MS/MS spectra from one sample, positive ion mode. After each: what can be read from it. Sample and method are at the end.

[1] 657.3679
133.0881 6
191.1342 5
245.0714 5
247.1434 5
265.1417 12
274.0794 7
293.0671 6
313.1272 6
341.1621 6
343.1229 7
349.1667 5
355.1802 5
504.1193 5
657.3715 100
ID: Ion formula probably C28H58NaO15+. This ion alone may not settle the call. Observed at 183 s.

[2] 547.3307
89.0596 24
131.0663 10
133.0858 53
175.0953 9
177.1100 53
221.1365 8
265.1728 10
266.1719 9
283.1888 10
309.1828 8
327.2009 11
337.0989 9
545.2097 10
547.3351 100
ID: Tentatively dodecaethylene glycol, OCCOCCOCCOCCOCCOCCOCCOCCOCCOCCOCCOCCO (C24H50O13, [M+H]+). Class: Organooxygen compounds. Confidence 0.52. Observed at 172 s.
Fragment ions: m/z 89.0596 C4H9O2+; m/z 133.0858 C6H13O3+; m/z 175.0953 C8H15O4+; m/z 221.1365 C10H21O5+; m/z 283.1888 C16H27O4+; m/z 327.2009 C14H31O8+; m/z 337.0989 C9H21O13+; m/z 547.3351 C24H51O13+ (precursor)
Candidates for C24H50O13 [M+H]+, with the chance of each: dodecaethylene glycol, OCCOCCOCCOCCOCCOCCOCCOCCOCCOCCOCCOCCO (52%); OCCOCCOCCOCCOCCOCCCCOCCOCCOCCOCCOCCOO (16%); something else (32%)

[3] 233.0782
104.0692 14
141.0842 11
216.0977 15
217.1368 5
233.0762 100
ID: Ion formula probably C11H14NaO4+. This scan alone may not settle the call. Observed at 172 s.

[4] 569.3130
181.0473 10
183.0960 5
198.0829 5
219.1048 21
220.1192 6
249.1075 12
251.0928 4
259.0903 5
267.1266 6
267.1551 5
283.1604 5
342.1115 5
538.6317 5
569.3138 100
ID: Ion formula C24H50NaO13+; adduct and structure open. This ion alone may not settle the call. Observed at 165 s.

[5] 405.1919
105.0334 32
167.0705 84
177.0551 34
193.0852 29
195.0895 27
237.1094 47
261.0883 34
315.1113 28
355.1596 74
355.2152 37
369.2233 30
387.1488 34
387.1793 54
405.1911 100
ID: Ion formula C22H29O7+; adduct and structure open. This scan alone may not settle the call. Much of the strong signal is not assigned to this ion. Observed at 182 s.

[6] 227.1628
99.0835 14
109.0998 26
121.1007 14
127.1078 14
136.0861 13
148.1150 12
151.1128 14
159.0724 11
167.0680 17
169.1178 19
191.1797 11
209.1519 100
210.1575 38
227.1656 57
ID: Ion formula C13H23O3+; adduct and structure open. This scan alone may not settle the call. Observed at 179 s.

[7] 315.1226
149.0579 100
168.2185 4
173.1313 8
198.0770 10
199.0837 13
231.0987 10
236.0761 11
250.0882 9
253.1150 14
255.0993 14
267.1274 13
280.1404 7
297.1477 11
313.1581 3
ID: Ion formula probably C18H19O5+. This scan alone may not settle the call. Much of the strong signal is not assigned to this ion. Observed at 168 s.

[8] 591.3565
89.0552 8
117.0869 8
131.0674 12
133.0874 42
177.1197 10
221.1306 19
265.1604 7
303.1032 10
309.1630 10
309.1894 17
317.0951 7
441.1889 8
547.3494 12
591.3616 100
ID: Ion formula C26H55O14+; adduct and structure open. This scan alone may not settle the call. Observed at 177 s.

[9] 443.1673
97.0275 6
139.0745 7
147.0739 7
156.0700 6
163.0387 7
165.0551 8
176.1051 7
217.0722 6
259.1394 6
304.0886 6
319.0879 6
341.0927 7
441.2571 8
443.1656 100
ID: Ion formula probably C22H28NaO8+. This scan alone may not settle the call. Observed at 175 s.

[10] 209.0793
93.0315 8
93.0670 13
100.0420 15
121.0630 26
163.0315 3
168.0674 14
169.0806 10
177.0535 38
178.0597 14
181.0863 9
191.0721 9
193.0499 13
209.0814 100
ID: Ion formula probably C11H13O4+. Observed at 184 s.

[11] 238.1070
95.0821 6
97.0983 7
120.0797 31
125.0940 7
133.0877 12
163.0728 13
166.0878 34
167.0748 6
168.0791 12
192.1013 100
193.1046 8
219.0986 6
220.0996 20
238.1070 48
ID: C12H16NO4+; most likely C12H15NO4 as [M+H]+. No structure assigned. This scan alone may not settle the call. Confidence 0.92. Observed at 169 s.
Fragment ions: m/z 120.0797 C8H10N+ loss of C4H6O4; m/z 192.1013 C11H14NO2+ loss of CH2O2; m/z 238.1070 C12H16NO4+ (precursor)
Candidates for C12H15NO4 [M+H]+, with the chance of each: N-lactoyl-phenylalanine, CC(O)C(=O)NC(Cc1ccccc1)C(=O)O (29%); 3-hydroxypropionyl phenylalanine, O=C(CCO)NC(Cc1ccccc1)C(=O)O (5%); something else (66%)

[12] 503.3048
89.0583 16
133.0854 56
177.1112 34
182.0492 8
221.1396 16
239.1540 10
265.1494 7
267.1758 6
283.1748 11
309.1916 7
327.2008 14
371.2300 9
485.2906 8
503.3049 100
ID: [M+H]+ of C22H46O12, probably undecaethylene glycol, OCCOCCOCCOCCOCCOCCOCCOCCOCCOCCOCCO. Confidence 0.83. Observed at 168 s.
Fragment ions: m/z 89.0583 C4H9O2+ (piece *CCOCCO); m/z 133.0854 C6H13O3+ (piece *CCOCCOCCO); m/z 177.1112 C8H17O4+ (piece *CCOCCOCCOCCO); m/z 221.1396 C10H21O5+ (piece *CCOCCOCCOCCOCCO); m/z 267.1758 C19H23O+; m/z 283.1748 C12H27O7+ (piece *OCCOCCOCCOCCOCCOCCO); m/z 309.1916 C14H29O7+ (piece *CCOCCOCCOCCOCCOCCOCCO); m/z 327.2008 C14H31O8+ (piece *OCCOCCOCCOCCOCCOCCOCCO); m/z 371.2300 C16H35O9+ (piece *OCCOCCOCCOCCOCCOCCOCCOCCO); m/z 503.3049 C22H47O12+ (precursor)
Candidates for C22H46O12 [M+H]+, with the chance of each: undecaethylene glycol, OCCOCCOCCOCCOCCOCCOCCOCCOCCOCCOCCO (83%); something else (17%)

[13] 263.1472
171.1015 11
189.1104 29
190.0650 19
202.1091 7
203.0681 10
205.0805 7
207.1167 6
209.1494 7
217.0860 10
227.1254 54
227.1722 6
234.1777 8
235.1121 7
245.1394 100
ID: C12H23O6+; most likely C12H22O6 as [M+H]+. No structure assigned. Class: Hydroxy acids and derivatives. This scan alone may not settle the call. Confidence 0.91. Observed at 181 s.
Fragment ions: m/z 171.1015 C9H15O3+ loss of C3H8O3; m/z 189.1104 C9H17O4+ loss of C3H6O2; m/z 245.1394 C12H21O5+ loss of H2O

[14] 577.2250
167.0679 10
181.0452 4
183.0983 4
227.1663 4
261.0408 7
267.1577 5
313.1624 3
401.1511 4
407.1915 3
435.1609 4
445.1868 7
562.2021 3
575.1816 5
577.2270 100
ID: C27H38NaO12+; most likely C27H38O12 as [M+Na]+. No structure assigned. Confidence 0.74. Observed at 180 s.
Fragment ions: m/z 167.0679 C7H12NaO3+; m/z 183.0983 C8H16NaO3+; m/z 261.0408 C13H9O6+; m/z 445.1868 C24H29O8+ loss of C3H9NaO4; m/z 577.2270 C27H38NaO12+ (precursor)
Candidates for C27H38O12 [M+Na]+, with the chance of each: Ssioriside, COc1cc(CC(CO)C(COC2OCC(O)C(O)C2O)Cc2cc(OC)c(O)c(OC)c2)cc(OC)c1O (38%); something else (62%)

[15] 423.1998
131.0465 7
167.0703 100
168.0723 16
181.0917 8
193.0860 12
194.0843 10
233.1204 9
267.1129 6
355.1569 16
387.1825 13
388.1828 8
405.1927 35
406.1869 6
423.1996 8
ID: C22H31O8+; most likely C22H30O8 as [M+H]+. No structure assigned. This scan alone may not settle the call. Confidence 0.77. Observed at 180 s.
Fragment ions: m/z 167.0703 C9H11O3+; m/z 193.0860 C11H13O3+; m/z 387.1825 C22H27O6+ loss of 2 H2O; m/z 405.1927 C22H29O7+ loss of H2O; m/z 423.1996 C22H31O8+ (precursor)
Candidates for C22H30O8 [M+H]+, with the chance of each: 5,5'-Dimethoxysecoisolariciresinol, COc1cc(CC(CO)C(CO)Cc2cc(OC)c(O)c(OC)c2)cc(OC)c1O (26%); 1,4-bis(3,4,5-trimethoxyphenyl)butane-1,4-diol, COc1cc(C(O)CCC(O)c2cc(OC)c(OC)c(OC)c2)cc(OC)c1OC (6%); something else (68%)

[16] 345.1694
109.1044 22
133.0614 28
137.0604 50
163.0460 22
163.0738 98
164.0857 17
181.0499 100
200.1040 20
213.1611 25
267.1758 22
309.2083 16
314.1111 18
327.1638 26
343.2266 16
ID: C20H25O5+; most likely C20H24O5 as [M+H]+. No structure assigned. Observed at 176 s.

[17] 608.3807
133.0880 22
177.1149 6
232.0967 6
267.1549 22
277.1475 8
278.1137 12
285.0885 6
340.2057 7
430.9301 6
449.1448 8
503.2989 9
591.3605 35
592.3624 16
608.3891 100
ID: Ion formula C26H58NO14+; adduct and structure open. This scan alone may not settle the call. Observed at 177 s.

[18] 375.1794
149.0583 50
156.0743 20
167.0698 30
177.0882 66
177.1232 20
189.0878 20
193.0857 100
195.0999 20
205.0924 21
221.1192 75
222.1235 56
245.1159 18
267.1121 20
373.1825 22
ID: C21H27O6+; most likely C21H26O6 as [M+H]+. No structure assigned. Observed at 184 s.

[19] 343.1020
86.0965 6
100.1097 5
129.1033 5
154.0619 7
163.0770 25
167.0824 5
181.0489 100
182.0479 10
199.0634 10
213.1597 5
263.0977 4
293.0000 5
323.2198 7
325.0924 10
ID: C15H19O9+; most likely C15H18O9 as [M+H]+. No structure assigned. This scan alone may not settle the call. Confidence 0.77. Observed at 165 s.
Fragment ions: m/z 181.0489 C9H9O4+ loss of C6H10O5; m/z 325.0924 C15H17O8+ loss of H2O

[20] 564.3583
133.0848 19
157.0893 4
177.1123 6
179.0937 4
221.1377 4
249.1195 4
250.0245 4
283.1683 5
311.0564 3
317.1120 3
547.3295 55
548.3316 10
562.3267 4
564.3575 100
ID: Tentatively dodecaethylene glycol, OCCOCCOCCOCCOCCOCCOCCOCCOCCOCCOCCOCCO (C24H50O13, [M+NH4]+). Confidence 0.52. Observed at 173 s.
Fragment ions: m/z 133.0848 C6H13O3+; m/z 177.1123 C8H17O4+; m/z 221.1377 C10H21O5+; m/z 283.1683 C19H23O2+; m/z 547.3295 C24H51O13+ loss of NH3; m/z 564.3575 C24H54NO13+ (precursor)
Candidates for C24H50O13 [M+NH4]+, with the chance of each: dodecaethylene glycol, OCCOCCOCCOCCOCCOCCOCCOCCOCCOCCOCCOCCO (52%); something else (48%)

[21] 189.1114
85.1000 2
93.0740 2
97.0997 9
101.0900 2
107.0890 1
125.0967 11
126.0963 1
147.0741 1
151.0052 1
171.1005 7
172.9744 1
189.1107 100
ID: Tentatively Azelaic acid, O=C(O)CCCCCCCC(=O)O (C9H16O4, [M+H]+). Class: Fatty Acyls. This scan alone may not settle the call. Confidence 0.66. Observed at 186 s.
Fragment ions: m/z 85.1000 C6H13+ loss of C3H4O4; m/z 125.0967 C8H13O+ loss of CH2O2 + H2O; m/z 171.1005 C9H15O3+ loss of H2O; m/z 189.1107 C9H17O4+ (precursor)
Candidates for C9H16O4 [M+H]+, with the chance of each: Azelaic acid, O=C(O)CCCCCCCC(=O)O (66%); something else (34%)

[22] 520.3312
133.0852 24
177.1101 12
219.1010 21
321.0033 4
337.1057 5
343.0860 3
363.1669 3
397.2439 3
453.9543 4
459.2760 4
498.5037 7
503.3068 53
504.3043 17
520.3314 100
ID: Ion formula probably C22H50NO12+. Confidence 0.75. Observed at 167 s.
Fragment ions: m/z 133.0852 C6H13O3+; m/z 219.1010 C13H15O3+; m/z 459.2760 C20H43O11+ loss of C2H7NO; m/z 503.3068 C22H47O12+ loss of NH3; m/z 504.3043 C21H46NO12+ loss of CH4; m/z 520.3314 C22H50NO12+ (precursor)

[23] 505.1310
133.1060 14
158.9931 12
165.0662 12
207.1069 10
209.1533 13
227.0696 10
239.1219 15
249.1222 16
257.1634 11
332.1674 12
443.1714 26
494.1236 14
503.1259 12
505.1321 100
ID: Ion formula probably C22H26NaO12+. This scan alone may not settle the call. Observed at 174 s.

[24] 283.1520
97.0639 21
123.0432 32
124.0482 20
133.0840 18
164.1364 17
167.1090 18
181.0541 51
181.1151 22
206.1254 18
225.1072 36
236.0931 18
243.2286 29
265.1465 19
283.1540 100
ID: Ion formula probably C15H23O5+. This scan alone may not settle the call. Much of the strong signal is not assigned to this ion. Observed at 173 s.

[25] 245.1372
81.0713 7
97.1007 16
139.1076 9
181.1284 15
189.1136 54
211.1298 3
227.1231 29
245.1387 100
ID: Ion formula probably C13H17N4O+. Confidence 0.72. Observed at 181 s.
Fragment ions: m/z 97.1007 C7H13+ loss of C6H4N4O; m/z 189.1136 C10H13N4+ loss of C3H4O; m/z 245.1387 C13H17N4O+ (precursor)

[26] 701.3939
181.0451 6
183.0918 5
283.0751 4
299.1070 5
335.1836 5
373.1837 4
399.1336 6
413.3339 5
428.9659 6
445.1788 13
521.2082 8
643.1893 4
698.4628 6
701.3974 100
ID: Ion formula probably C30H62NaO16+. This ion alone may not settle the call. Observed at 186 s.

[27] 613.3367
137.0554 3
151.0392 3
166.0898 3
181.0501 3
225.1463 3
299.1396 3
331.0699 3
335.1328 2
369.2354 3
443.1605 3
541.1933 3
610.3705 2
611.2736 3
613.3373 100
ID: Ion formula probably C26H54NaO14+. This ion alone may not settle the call. Observed at 176 s.

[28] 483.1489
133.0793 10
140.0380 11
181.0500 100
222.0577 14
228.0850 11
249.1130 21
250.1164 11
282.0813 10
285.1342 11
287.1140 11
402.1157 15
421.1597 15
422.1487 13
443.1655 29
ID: Tentatively 4-Hydroxy-2-methoxyphenol 1-O-(6-O-syringoyl)glucoside, COc1cc(O)ccc1OC1OC(COC(=O)c2cc(OC)c(O)c(OC)c2)C(O)C(O)C1O or a related isomer (C22H26O12, [M+H]+). Class: Tannins. This scan alone may not settle the call. Confidence 0.51. Observed at 174 s.
Fragment ions: m/z 181.0500 C9H9O4+; m/z 249.1130 C14H17O4+; m/z 285.1342 C14H21O6+ loss of C8H6O6; m/z 287.1140 C13H19O7+ loss of C9H8O5
Candidates for C22H26O12 [M+H]+, with the chance of each: 4-Hydroxy-2-methoxyphenol 1-O-(6-O-syringoyl)glucoside, COc1cc(O)ccc1OC1OC(COC(=O)c2cc(OC)c(O)c(OC)c2)C(O)C(O)C1O (19%); COc1cc(OC2OC(COC(=O)c3cc(OC)c(O)c(OC)c3)C(O)C(O)C2O)ccc1O (16%); something else (65%)

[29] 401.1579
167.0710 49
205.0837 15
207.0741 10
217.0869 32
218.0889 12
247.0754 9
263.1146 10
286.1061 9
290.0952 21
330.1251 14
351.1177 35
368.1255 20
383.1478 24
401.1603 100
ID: Ion formula C22H25O7+; adduct and structure open. Observed at 184 s.

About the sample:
Source: Homo sapiens
Mass spectrometer: maXis
Preparation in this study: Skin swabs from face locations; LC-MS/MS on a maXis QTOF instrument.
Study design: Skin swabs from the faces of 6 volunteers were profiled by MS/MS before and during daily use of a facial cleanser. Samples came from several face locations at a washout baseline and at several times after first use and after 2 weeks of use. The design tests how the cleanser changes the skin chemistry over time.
This injection: material: facial skin swab; time: day 1, 0 hours after first use; treatment: Colgate facial cleanser
Project: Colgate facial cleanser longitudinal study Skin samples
Tags: Facial cleanser, skin, temporal
